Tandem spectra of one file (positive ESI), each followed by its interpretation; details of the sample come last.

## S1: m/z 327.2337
81.070: 27 "C6H9+"; 91.054: 100 "C7H7+"; 93.069: 50 "C7H9+"; 95.085: 39 "C7H11+"; 115.052: 43 "C9H7+"; 117.067: 25; 129.072: 21 "C10H9+"; 131.084: 34 "C10H11+"; 143.086: 30 "C11H11+"; 157.102: 21 "C12H13+"; 159.113: 26; 169.103: 23; 197.134: 21 "C15H17+"; 285.183: 24 "C19H25O2+ loss of C3H6"
Annotation: Best ion formula, uncertain: C22H31O2+. Estimated probability 0.64. RT = 4.1 min.
Structure candidates for C22H30O2 [M+H]+, most likely first: 3b-Hydroxydesogestrel, C#CC1(O)CCC2C3CCC4=CC(O)CCC4C3C(=C)CC21CC (0.15); something else (0.85)

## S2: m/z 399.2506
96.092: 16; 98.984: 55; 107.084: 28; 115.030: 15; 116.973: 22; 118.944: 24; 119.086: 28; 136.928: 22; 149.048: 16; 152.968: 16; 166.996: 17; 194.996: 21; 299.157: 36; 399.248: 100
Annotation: Tentatively Tri(butoxyethyl)phosphate, CCCCOCCOP(=O)(OCCOCCCC)OCCOCCCC (C18H39O7P, [M+H]+). RT = 4.2 min

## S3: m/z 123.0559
78.034: 15 "C5H4N+ loss of CH3NO"; 80.050: 75 "C5H6N+ loss of HNCO"; 81.054: 3; 96.044: 10 "C5H6NO+ loss of HCN"; 99.947: 3; 116.971: 3; 123.055: 100 "C6H7N2O+ precursor"
Annotation: Likely Nicotinamide, NC(=O)c1cccnc1 (C6H6N2O, [M+H]+). Likely class: Pyridines and derivatives. Estimated probability 0.89. RT = 4.5 min.
Structure candidates for C6H6N2O [M+H]+, most likely first: Nicotinamide, NC(=O)c1cccnc1 (0.89); something else (0.11)

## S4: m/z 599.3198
79.054: 26 "C6H7+"; 81.070: 82 "C6H9+"; 83.084: 17 "C6H11+"; 95.085: 48 "C7H11+"; 97.100: 16 "C7H13+"; 98.982: 59; 105.071: 14 "C8H9+"; 109.100: 13 "C8H13+"; 111.080: 13 "C7H11O+"; 135.118: 15 "C10H15+"; 155.009: 23 "C3H8O5P+"; 184.074: 28; 339.290: 100 "C21H39O3+"; 340.296: 38
Annotation: C27H52O12P+; most likely C27H51O12P as [M+H]+. No structure assigned. Likely class: Glycerophospholipids. Estimated probability 0.94. RT = 5.6 min

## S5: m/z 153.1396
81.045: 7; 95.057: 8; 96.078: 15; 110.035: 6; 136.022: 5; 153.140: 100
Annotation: Best ion formula, uncertain: C9H17N2+. RT = 6.8 min

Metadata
MS platform: maXis
Preparation in this study: Tissue homogenized with a bead in 50% methanol (aqueous), then 3:1 dichloromethane:methanol (organic). Kinetex C8 column, water/acetonitrile with 0.1% formic acid, maXis Impact HD QTOF, positive mode, data-dependent MS/MS.
Study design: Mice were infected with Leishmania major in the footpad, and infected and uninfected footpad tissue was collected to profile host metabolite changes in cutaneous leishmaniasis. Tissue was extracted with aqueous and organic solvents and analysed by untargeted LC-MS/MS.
Method: aqueous extract
Run type: pooled QC
Dataset: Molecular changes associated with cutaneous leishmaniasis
